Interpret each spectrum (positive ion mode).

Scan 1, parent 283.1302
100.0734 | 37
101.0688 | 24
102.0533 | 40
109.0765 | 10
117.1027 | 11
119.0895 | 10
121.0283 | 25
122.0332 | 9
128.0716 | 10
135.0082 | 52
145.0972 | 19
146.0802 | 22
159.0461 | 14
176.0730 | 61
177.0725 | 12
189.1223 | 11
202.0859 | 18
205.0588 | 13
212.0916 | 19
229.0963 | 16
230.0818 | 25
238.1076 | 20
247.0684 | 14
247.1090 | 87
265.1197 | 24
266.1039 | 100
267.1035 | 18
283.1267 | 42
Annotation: Likely formula C10H22N2O5S ([M+H]+, ion C10H23N2O5S+). It comes off at 16.5 min. Energy setting: 20.
Peaks: 283.1267 C10H23N2O5S+ precursor | 266.1039 C10H20NO5S+ | 265.1197 C10H21N2O4S+ | 247.1090 C10H19N2O3S+ | 238.1076 C9H20NO4S+ | 230.0818 C10H16NO3S+ | 189.1223 C8H17N2O3+ | 176.0730 C7H14NO2S+ | 159.0461 C7H11O2S+ | 146.0802 C6H12NO3+ | 102.0533 C4H8NO2+

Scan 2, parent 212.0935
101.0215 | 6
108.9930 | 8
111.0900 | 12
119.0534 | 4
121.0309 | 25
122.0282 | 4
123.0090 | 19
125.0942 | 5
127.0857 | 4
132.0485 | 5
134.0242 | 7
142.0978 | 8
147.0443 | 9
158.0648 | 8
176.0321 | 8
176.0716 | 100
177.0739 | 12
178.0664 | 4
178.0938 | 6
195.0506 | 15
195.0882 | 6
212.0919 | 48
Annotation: Mass differences fit 2 H2O to 176.0716, C3H9NO2 to 121.0309. Formula: undetermined. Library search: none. It comes off at 16.6 min. Energy setting: 14.5.

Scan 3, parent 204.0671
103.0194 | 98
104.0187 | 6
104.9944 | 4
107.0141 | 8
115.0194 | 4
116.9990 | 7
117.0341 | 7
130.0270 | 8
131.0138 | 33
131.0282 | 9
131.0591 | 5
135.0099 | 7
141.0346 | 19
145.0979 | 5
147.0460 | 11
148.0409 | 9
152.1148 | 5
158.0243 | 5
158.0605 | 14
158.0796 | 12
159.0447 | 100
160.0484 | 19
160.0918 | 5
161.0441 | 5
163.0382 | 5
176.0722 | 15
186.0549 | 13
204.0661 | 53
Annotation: Mass differences fit CO to 176.0722, CH3NO to 159.0447, CH2O2 to 158.0605. Low-mass fragments fit 158.0796 C7H12NO3+. Formula: undetermined. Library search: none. It comes off at 16.7 min. Energy setting: 14.

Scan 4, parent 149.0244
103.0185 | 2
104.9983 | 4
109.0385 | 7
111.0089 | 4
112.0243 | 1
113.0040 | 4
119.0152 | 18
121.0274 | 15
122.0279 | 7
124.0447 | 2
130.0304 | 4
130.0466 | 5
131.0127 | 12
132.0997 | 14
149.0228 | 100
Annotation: Mass differences fit H2O to 131.0127, 2 H2O to 113.0040, CH2O2 to 103.0185. Formula: undetermined. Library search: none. It comes off at 16.5 min. Energy setting: 9.

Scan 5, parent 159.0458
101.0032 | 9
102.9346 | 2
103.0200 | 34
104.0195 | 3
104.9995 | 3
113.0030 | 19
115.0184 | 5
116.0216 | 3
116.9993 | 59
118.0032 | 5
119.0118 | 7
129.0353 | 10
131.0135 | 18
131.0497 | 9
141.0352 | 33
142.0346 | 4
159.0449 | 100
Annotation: Mass differences fit H2O to 141.0352, C2H4 to 131.0135, C3H6 to 116.9993, C2H6O to 113.0030. Formula: undetermined. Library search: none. It comes off at 16.6 min. Energy setting: 10.

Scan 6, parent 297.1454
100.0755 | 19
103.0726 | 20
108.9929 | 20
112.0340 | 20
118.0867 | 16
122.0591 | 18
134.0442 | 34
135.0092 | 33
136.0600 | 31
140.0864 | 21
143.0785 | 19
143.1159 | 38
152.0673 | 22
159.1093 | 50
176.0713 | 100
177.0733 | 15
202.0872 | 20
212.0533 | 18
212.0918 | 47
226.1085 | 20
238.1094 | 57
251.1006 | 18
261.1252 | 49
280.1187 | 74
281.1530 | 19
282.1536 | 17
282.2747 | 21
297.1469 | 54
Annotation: Mass differences fit NH3 to 280.1187. Low-mass fragments fit 136.0600 C5H6N5+, 122.0591 C7H8NO+. Formula: undetermined. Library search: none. It comes off at 16.5 min. Energy setting: 21.

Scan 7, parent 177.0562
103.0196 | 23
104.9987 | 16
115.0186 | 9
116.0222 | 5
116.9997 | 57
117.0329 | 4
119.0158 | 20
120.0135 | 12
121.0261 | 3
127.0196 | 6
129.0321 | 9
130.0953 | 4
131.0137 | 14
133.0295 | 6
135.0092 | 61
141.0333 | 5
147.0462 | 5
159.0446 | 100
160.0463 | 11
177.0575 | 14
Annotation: Probably not a sample metabolite as such: aluminium adduct ion, AlC5H12NO4+. It comes off at 16.6 min. Energy setting: 11.7.

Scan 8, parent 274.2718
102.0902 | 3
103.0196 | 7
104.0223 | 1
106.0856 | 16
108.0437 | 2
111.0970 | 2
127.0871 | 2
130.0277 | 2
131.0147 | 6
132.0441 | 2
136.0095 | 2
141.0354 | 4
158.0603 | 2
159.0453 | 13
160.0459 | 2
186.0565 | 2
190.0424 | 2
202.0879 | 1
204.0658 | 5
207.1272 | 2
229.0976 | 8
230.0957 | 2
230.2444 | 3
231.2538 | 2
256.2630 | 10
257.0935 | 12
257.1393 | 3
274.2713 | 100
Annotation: Likely formula C16H35NO2 ([M+H]+, ion C16H36NO2+). It comes off at 16.6 min. Energy setting: 19.

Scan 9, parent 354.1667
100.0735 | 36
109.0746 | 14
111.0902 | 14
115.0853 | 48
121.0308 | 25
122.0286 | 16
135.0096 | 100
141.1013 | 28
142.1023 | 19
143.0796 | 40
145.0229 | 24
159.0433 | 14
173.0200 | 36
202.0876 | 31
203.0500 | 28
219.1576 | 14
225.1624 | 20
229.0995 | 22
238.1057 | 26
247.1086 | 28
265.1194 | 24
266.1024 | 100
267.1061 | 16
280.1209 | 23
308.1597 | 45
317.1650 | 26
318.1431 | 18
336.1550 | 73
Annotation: Mass differences fit H2O to 336.1550, CH2O2 to 308.1597. Low-mass fragments fit 141.1013 C7H13N2O+, 115.0853 C5H11N2O+, 111.0902 C6H11N2+, 109.0746 C6H9N2+. Formula: undetermined. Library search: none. It comes off at 16.4 min. Energy setting: 26.

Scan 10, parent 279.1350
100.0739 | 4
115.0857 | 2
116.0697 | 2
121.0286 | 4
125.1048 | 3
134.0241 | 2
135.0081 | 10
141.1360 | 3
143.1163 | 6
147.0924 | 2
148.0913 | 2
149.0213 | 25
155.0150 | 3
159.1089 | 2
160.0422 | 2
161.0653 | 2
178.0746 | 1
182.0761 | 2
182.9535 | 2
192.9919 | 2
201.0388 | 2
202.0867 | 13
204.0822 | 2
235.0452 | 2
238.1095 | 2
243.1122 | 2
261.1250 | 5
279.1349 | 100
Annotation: Mass differences fit H2O to 261.1250. Low-mass fragments fit 143.1163 C7H15N2O+, 116.0697 C5H10NO2+, 115.0857 C5H11N2O+. Formula: undetermined. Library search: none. It comes off at 16.7 min. Energy setting: 20.

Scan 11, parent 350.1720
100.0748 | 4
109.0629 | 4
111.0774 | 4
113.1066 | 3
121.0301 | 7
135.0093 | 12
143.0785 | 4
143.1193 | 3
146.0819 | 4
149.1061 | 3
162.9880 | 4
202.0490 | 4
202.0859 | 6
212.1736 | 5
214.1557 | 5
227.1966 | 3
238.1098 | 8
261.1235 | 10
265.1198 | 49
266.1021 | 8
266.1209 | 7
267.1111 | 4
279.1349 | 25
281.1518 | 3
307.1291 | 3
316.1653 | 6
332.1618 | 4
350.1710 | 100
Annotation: Low-mass fragments fit 149.1061 C9H13N2+, 113.1066 C6H13N2+, 100.0748 C5H10NO+. Ranked ion formulas (unconfirmed): C14H28N3O5S+ (55% of fragment height). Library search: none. It comes off at 16.7 min. Energy setting: 26.

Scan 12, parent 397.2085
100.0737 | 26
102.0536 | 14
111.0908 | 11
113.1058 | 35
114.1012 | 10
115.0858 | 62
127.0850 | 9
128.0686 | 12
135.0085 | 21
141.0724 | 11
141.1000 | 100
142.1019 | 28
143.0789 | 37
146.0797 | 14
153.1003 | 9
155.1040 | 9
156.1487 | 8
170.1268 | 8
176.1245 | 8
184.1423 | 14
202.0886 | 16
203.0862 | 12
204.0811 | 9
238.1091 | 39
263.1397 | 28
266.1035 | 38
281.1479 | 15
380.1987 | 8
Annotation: Low-mass fragments fit 170.1268 C8H16N3O+, 153.1003 C8H13N2O+, 146.0797 C6H12NO3+, 127.0850 C6H11N2O+, 115.0858 C5H11N2O+, 114.1012 C5H12N3+, 113.1058 C6H13N2+, 111.0908 C6H11N2+, 102.0536 C4H8NO2+. Formula: undetermined. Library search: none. It comes off at 16.5 min. Energy setting: 29.

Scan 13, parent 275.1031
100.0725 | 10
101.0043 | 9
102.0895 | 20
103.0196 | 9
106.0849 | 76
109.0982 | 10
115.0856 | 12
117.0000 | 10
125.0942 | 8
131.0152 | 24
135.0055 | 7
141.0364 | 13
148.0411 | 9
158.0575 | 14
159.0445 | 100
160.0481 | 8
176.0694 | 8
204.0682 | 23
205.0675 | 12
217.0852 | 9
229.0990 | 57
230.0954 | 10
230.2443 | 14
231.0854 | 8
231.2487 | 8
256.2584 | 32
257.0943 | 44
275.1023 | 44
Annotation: Low-mass fragments fit 115.0856 C5H11N2O+, 106.0849 C4H12NO2+. Formula: undetermined. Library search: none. It comes off at 16.7 min. Energy setting: 20.

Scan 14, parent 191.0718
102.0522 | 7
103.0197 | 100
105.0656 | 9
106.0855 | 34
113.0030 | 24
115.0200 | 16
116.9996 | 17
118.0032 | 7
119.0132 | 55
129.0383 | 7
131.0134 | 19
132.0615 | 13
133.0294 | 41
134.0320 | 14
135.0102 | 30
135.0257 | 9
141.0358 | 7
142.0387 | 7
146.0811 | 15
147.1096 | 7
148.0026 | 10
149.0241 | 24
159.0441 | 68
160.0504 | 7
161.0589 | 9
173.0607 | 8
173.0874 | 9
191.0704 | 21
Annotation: Mass differences fit C3H6 to 149.0241, C4H8 to 135.0102. Formula: undetermined. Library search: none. It comes off at 16.4 min. Energy setting: 13.

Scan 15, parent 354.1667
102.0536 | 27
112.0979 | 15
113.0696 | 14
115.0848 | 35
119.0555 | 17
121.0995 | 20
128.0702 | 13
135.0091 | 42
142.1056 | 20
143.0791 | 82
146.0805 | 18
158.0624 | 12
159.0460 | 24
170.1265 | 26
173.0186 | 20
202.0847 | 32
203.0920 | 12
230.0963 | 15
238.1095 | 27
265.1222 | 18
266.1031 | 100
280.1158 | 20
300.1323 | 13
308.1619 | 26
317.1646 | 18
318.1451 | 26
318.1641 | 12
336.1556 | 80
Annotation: Mass differences fit H2O to 336.1556, 2 H2O to 318.1451. Low-mass fragments fit 121.0995 C9H13+, 113.0696 C5H9N2O+, 102.0536 C4H8NO2+. Formula: undetermined. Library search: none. It comes off at 16.6 min. Energy setting: 26.

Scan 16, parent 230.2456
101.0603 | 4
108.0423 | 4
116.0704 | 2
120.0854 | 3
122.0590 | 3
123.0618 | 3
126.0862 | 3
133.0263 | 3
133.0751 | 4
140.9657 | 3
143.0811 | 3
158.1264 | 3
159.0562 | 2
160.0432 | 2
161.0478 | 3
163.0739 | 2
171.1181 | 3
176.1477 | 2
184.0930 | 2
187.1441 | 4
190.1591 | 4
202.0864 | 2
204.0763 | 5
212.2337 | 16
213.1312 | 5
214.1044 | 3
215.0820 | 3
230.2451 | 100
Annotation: Ion formula probably C14H32NO+. May be an in-source fragment. It comes off at 16.7 min. Energy setting: 16.

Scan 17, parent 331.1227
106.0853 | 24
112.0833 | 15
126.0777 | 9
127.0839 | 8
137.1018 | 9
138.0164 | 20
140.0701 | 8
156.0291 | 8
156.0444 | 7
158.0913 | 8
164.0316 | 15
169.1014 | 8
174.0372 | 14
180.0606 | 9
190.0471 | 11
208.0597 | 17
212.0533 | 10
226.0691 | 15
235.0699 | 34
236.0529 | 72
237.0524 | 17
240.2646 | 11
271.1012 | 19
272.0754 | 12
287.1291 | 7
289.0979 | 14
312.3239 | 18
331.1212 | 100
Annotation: Mass differences fit C2H4O2 to 271.1012. Low-mass fragments fit 106.0853 C4H12NO2+. Formula: undetermined. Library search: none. It comes off at 16.6 min. Energy setting: 24.

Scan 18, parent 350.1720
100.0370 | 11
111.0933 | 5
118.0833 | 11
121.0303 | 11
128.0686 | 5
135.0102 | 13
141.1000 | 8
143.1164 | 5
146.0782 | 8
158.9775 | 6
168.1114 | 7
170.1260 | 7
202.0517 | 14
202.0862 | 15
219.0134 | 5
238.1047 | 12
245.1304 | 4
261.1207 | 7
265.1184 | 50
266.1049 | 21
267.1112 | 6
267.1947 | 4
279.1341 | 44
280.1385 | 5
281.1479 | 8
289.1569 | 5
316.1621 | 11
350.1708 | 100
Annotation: Low-mass fragments fit 168.1114 C8H14N3O+, 143.1164 C7H15N2O+. Formula: undetermined. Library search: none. It comes off at 16.5 min. Energy setting: 26.

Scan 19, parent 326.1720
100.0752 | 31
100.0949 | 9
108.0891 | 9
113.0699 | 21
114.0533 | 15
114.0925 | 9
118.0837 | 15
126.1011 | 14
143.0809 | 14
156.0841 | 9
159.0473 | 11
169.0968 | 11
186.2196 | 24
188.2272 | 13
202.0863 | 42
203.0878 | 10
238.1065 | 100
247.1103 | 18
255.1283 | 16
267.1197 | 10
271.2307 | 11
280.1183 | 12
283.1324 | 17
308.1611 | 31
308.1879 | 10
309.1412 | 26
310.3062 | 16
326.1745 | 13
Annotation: Mass differences fit H2O to 308.1611. Low-mass fragments fit 126.1011 C6H12N3+, 113.0699 C5H9N2O+. Formula: undetermined. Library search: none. It comes off at 16.6 min. Energy setting: 24.

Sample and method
Species: Homo sapiens
Mass spectrometer: Agilent 6550 QTOF
Run details: method: HILIC positive mode; clinical group: unexplained infertility; material: follicular fluid; fertility status: UI; sample source: Follicular fluid
Data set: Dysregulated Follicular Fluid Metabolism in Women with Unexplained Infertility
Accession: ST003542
